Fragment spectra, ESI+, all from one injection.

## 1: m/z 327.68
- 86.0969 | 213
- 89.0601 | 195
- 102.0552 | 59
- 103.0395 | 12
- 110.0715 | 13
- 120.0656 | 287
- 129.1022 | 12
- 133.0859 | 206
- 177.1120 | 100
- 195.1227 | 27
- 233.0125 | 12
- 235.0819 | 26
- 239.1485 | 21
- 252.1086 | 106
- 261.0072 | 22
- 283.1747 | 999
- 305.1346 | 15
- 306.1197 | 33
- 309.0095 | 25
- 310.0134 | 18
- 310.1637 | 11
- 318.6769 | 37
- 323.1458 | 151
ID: Small ions: 120.0656 C4H10NO3+, 102.0552 C4H8NO2+, 89.0601 C4H9O2+, 86.0969 C5H12N+. Often a marker: 89.0601 (polyethylene glycol unit), 86.0969 (leucine or isoleucine immonium); isomers are possible. No formula scored well. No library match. Observed at 149 s.

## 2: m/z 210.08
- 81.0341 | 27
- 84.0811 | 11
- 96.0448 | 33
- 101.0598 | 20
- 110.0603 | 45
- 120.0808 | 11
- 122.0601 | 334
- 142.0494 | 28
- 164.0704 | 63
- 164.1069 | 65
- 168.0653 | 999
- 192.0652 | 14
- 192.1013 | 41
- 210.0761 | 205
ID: No formula scored well. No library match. Observed at 152 s.

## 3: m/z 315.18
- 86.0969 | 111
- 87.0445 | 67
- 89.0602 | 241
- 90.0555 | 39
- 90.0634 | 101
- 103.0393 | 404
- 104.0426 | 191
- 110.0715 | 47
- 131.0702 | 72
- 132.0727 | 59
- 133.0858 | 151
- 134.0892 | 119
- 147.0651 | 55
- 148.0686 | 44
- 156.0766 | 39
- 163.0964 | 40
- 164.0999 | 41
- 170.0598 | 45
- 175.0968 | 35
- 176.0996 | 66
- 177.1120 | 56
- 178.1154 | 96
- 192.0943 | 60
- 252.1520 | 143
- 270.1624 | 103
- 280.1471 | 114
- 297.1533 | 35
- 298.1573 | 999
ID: Small ions: 133.0858 C6H13O3+, 131.0702 C6H11O3+, 103.0393 C4H7O3+, 89.0602 C4H9O2+, 87.0445 C4H7O2+, 86.0969 C5H12N+. Often a marker: 133.0858 (polyethylene glycol unit), 89.0602 (polyethylene glycol unit); isomers are possible. No formula scored well. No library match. Observed at 153 s.

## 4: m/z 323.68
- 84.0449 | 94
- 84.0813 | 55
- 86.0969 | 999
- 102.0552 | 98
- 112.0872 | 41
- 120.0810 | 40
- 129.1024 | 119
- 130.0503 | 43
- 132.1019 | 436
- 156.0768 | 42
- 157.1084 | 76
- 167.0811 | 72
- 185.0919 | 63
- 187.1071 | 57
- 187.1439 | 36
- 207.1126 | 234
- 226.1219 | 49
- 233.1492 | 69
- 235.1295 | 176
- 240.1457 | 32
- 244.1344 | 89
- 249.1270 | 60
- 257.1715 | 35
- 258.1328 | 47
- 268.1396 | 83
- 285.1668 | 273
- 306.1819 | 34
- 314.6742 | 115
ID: Small ions: 102.0552 C4H8NO2+, 86.0969 C5H12N+, 84.0813 C5H10N+, 84.0449 C4H6NO+. Often a marker: 86.0969 (leucine or isoleucine immonium); isomers are possible. No formula scored well. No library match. Observed at 151 s.

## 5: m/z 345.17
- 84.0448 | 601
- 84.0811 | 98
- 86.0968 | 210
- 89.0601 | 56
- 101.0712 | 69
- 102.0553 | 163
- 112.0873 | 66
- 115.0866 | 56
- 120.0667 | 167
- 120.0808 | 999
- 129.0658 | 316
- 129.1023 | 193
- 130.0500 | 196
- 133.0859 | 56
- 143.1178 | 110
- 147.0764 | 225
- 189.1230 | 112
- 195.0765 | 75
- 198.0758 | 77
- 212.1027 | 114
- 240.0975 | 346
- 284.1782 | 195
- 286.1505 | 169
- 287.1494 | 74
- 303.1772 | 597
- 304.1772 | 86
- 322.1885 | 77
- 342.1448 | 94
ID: Small ions: 147.0764 C5H11N2O3+, 143.1178 C7H15N2O+, 133.0859 C6H13O3+, 130.0500 C5H8NO3+, 129.1023 C6H13N2O+, 129.0658 C5H9N2O2+, 120.0808 C8H10N+, 115.0866 C5H11N2O+, 102.0553 C4H8NO2+, 101.0712 C4H9N2O+, 89.0601 C4H9O2+, 86.0968 C5H12N+, 84.0811 C5H10N+, 84.0448 C4H6NO+. Often a marker: 120.0808 (phenylalanine immonium), 86.0968 (leucine or isoleucine immonium), 84.0448 (glutamate or glutamine fragment); isomers are possible. No formula scored well. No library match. Observed at 148 s.

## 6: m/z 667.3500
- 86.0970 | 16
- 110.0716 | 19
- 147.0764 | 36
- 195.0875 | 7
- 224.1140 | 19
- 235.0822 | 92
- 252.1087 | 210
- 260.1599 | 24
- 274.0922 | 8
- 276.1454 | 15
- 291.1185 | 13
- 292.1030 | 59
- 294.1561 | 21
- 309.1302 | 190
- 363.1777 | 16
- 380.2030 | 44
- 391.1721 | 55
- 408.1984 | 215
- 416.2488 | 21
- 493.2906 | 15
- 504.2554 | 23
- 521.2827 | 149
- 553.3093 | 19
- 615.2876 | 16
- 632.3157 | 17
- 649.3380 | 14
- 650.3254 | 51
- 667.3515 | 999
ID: Small ions: 147.0764 C5H11N2O3+, 86.0970 C5H12N+. No formula scored well. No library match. Observed at 147 s.

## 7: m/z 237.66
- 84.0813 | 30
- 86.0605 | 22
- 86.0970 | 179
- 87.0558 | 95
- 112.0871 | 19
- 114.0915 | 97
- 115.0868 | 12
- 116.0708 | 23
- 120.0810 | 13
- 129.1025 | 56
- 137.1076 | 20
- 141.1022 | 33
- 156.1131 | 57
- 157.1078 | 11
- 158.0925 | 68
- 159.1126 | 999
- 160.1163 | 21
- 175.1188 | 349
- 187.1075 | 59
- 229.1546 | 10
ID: No formula scored well. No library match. Observed at 149 s.

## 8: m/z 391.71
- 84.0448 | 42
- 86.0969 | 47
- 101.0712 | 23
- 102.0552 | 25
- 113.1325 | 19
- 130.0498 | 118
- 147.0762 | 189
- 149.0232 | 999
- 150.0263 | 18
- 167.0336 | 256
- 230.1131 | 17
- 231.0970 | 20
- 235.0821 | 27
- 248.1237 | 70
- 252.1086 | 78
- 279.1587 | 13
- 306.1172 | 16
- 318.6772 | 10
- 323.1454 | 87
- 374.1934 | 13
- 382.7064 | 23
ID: Small ions: 147.0762 C5H11N2O3+, 130.0498 C5H8NO3+. No formula scored well. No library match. Observed at 147 s.

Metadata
Species: Homo sapiens
Mass spectrometer: Q Exactive
Sample metadata: material: feces; method: Q Exactive
Study: AMG SeedGrant
